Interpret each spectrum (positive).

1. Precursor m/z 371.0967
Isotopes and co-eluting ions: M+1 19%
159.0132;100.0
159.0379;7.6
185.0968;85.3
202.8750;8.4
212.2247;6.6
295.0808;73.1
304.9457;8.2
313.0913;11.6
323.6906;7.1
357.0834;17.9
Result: Formula candidates: C16H19O10+ 0.71. Top candidate: [M+H]+ of C16H18O10. Assuming C16H19O10+: main product ions: 313.0913 C14H17O8+, 295.0808 C14H15O7+, 185.0968 C13H13O+, 159.0132 C2H7O8+. Eluted at 710 s. Energy setting: 32.

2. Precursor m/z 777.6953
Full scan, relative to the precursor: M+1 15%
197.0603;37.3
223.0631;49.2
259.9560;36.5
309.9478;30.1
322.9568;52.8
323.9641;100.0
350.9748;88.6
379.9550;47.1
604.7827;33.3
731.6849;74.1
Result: Ion formula C47H94NaO6+; adduct and structure open. Some main peaks are unassigned, so the spectrum may be mixed. Eluted at 710 s. Energy setting: 32.

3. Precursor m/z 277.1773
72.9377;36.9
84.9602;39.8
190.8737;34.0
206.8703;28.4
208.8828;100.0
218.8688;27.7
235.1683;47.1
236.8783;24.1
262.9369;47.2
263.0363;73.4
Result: Likely inorganic or metal-containing ion. The spectrum may be mixed. Eluted at 710 s. Energy setting: 32.

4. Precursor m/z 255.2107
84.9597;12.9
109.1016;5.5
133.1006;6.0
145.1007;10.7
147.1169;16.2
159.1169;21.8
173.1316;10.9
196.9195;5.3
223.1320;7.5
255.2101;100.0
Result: C19H27+; most likely C19H30O2 as [M+H-2H2O]+. No structure assigned. The spectrum may be mixed. Eluted at 711 s. Energy setting: 32.
Possible structures for C19H30O2 [M+H-2H2O]+ (probability): CC12CCC3C(CCC4CC(O)CCC43C)C1=CCC2O, p=0.12 | none of these, p=0.88
Fragment ions: 255.2101 = C19H27+ precursor | 159.1169 = C12H15+ (C7H12 lost) | 147.1169 = C11H15+ | 145.1007 = C11H13+ | 133.1006 = C10H13+ | 109.1016 = C8H13+

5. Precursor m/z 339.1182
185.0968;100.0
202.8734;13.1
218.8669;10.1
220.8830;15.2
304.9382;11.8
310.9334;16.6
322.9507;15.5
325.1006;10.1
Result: Formula candidates: C15H19N2O7+ 0.11. The spectrum may be mixed. Eluted at 711 s. Energy setting: 32.

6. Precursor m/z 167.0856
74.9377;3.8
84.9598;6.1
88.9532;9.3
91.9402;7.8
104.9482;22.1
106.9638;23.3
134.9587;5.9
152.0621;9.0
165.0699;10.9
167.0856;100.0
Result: Likely inorganic or metal-containing ion. The spectrum may be mixed. Eluted at 711 s. Energy setting: 32.

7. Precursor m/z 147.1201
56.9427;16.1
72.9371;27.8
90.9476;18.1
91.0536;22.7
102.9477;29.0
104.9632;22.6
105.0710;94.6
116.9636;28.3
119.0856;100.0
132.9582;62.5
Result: Unassigned. The spectrum may be mixed. Eluted at 711 s. Energy setting: 32.

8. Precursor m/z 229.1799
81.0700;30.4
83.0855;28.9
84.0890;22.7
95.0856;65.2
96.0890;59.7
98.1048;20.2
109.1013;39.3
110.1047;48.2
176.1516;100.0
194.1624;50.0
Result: C13H25O3+; most likely C13H24O3 as [M+H]+. No structure assigned. Some main peaks are unassigned, so the spectrum may be mixed. The spectrum may be mixed. Eluted at 712 s. Energy setting: 32.

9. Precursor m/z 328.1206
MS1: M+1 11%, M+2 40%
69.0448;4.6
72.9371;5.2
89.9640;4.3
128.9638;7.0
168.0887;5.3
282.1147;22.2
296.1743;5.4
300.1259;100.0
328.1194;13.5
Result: Neutral losses: CO to 300.1259, CH2O2 to 282.1147. Eluted at 712 s. Energy setting: 32.

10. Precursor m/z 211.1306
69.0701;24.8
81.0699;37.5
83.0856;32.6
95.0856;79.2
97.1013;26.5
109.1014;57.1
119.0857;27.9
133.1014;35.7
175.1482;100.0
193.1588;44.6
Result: Ion formula probably C10H20NaO3+. The spectrum may be mixed. Eluted at 713 s. Energy setting: 32.
Possible structures for C10H20O3 [M+Na]+ (probability): 3-Hydroxydecanoic acid, CCCCCCCC(O)CC(=O)O, p=0.08 | 10-Hydroxydecanoic acid, O=C(O)CCCCCCCCCO, p=0.06 | 2-hydroxydecanoic acid, CCCCCCCCC(O)C(=O)O, p=0.04 | none of these, p=0.82
Fragment ions: 133.1014 = C10H13+ (H7NaO3 lost) | 119.0857 = C9H11+ (CH9NaO3 lost) | 109.1014 = C8H13+ | 97.1013 = C7H13+ | 95.0856 = C7H11+ | 83.0856 = C6H11+ | 81.0699 = C6H9+ | 69.0701 = C5H9+

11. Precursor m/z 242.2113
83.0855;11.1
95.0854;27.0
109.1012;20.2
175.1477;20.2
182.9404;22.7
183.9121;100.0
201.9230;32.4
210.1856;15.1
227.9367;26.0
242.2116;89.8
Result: Ion formula C14H28NO2+; adduct and structure open. A better scan would help confirm this. The spectrum may be mixed. Eluted at 713 s. Energy setting: 32.

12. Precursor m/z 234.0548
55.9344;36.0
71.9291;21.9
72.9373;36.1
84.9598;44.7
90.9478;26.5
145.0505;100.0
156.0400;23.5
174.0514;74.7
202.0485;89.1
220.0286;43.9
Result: By mass alone: 145.0505 C7H5N4+. The spectrum may be mixed. Eluted at 713 s. Energy setting: 32.

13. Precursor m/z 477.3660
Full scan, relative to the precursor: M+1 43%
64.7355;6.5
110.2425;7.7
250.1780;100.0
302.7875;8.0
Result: C26H50N2NaO4+; most likely C13H25NO2 as [2M+Na]+. No structure assigned. Likely class: Fatty Acyls. This ion alone may not settle the call. Eluted at 714 s. Energy setting: 32.
Fragment ions: 250.1780 = C13H25NNaO2+

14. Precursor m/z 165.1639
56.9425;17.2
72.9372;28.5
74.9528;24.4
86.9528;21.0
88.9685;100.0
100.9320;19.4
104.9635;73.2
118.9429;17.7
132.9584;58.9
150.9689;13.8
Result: Ion formula C12H21+; adduct and structure open. This ion alone may not settle the call. Some main peaks are unassigned, so the spectrum may be mixed. The spectrum may be mixed. Eluted at 714 s. Energy setting: 32.

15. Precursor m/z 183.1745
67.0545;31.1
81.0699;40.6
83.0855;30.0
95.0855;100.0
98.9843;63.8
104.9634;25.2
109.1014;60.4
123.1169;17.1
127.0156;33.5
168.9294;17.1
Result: Tentatively Cyclododecanone, O=C1CCCCCCCCCCC1 (C12H22O, [M+H]+). The spectrum may be mixed. Eluted at 714 s. Energy setting: 32.
Possible structures for C12H22O [M+H]+ (probability): Cyclododecanone, O=C1CCCCCCCCCCC1, p=0.56 | Geosmin, CC1CCCC2(C)CCCCC12O, p=0.16 | 6,10-dimethylbicyclo[4.4.0]decan-3-ol, CC1CCCC2(C)CCC(O)CC12, p=0.05 | none of these, p=0.23
Fragment ions: 123.1169 = C9H15+ (C3H8O lost) | 109.1014 = C8H13+ (C4H10O lost) | 95.0855 = C7H11+ (C5H12O lost) | 83.0855 = C6H11+ | 81.0699 = C6H9+ | 67.0545 = C5H7+

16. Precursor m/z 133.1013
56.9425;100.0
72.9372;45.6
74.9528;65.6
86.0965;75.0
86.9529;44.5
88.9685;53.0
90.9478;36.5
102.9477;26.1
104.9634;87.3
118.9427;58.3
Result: Not annotated. The spectrum may be mixed. Eluted at 714 s. Energy setting: 32.

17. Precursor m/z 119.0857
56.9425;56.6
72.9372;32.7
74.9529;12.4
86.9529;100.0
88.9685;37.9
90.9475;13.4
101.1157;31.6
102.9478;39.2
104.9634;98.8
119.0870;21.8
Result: Ion formula C9H11+; adduct and structure open. Possibly formed in the source. Some main peaks are unassigned, so the spectrum may be mixed. The spectrum may be mixed. Eluted at 714 s. Energy setting: 32.

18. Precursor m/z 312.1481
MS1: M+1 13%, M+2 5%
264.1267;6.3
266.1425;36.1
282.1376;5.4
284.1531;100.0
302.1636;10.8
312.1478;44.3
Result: Probably not a sample metabolite as such: calcium adduct ion, CaC14H26NO4+. Eluted at 715 s. Energy setting: 32.

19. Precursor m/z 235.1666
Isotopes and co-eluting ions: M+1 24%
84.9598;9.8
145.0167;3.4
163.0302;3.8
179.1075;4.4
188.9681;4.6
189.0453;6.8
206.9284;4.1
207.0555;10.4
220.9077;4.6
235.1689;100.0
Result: Unassigned. Eluted at 715 s. Energy setting: 32.

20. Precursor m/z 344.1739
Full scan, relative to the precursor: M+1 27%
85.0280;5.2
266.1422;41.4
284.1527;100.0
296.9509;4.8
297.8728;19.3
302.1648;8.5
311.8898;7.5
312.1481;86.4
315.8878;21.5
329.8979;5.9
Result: Neutral losses: CH4O to 312.1481, C2H4O2 to 284.1527. By mass alone: 85.0280 C4H5O2+. Formula candidates: C13H30NO7S+ 0.11. Eluted at 715 s. Energy setting: 32.

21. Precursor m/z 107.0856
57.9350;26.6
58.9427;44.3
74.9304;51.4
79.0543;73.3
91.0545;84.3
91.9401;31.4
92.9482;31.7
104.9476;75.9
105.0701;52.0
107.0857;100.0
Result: Ion formula C8H11+; adduct and structure open. The spectrum may be mixed. Eluted at 716 s. Energy setting: 32.

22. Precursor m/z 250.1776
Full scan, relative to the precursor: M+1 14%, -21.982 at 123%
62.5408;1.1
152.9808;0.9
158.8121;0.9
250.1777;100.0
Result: Ion formula C13H25NNaO2+; adduct and structure open. This ion alone may not settle the call. Eluted at 716 s. Energy setting: 32.

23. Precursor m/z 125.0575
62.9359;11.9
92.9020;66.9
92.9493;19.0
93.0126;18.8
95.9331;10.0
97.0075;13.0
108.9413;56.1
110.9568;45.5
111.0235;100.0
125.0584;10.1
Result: Unassigned. The spectrum may be mixed. Eluted at 717 s. Energy setting: 32.

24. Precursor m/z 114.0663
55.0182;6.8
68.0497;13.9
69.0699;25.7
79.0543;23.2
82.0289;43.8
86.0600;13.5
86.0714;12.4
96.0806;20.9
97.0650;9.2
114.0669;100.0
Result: Ion formula probably C4H8N3O+. The spectrum may be mixed. Eluted at 718 s. Energy setting: 32.

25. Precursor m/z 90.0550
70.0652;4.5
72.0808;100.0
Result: Ion formula probably C3H8NO2+. Some main peaks are unassigned, so the spectrum may be mixed. The spectrum may be mixed. Eluted at 719 s. Energy setting: 32.

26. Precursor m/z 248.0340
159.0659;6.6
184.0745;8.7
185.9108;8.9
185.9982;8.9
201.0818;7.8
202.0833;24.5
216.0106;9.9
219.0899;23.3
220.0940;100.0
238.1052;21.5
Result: Likely inorganic or metal-containing ion. A better scan would help confirm this. The spectrum may be mixed. Eluted at 719 s. Energy setting: 32.

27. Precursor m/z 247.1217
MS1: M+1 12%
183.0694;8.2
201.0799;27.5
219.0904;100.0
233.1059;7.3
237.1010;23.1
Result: Neutral losses: C2H4 to 219.0904, C2H6O to 201.0799. Eluted at 719 s. Energy setting: 32.

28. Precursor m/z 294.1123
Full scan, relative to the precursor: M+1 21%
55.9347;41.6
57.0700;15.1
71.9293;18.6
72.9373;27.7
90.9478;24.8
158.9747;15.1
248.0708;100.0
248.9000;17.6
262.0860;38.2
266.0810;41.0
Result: Probably not a sample metabolite as such: iron adduct ion, FeC11H26O5+. Eluted at 719 s. Energy setting: 32.

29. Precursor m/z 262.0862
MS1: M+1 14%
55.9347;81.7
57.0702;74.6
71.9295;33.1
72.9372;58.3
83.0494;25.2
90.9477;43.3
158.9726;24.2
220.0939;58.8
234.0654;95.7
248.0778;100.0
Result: Probably not a sample metabolite as such: iron adduct ion, FeC10H22O4+. Eluted at 720 s. Energy setting: 32.

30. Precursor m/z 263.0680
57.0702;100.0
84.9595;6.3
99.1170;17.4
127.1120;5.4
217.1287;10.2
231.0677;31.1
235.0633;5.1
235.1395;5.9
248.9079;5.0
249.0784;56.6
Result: By mass alone: 127.1120 C8H15O+, 99.1170 C7H15+, 57.0702 C4H9+. The spectrum may be mixed. Eluted at 720 s. Energy setting: 32.

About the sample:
Species: Homo sapiens
Mass spectrometer: Thermo Q Exactive HF-X Orbitrap
Run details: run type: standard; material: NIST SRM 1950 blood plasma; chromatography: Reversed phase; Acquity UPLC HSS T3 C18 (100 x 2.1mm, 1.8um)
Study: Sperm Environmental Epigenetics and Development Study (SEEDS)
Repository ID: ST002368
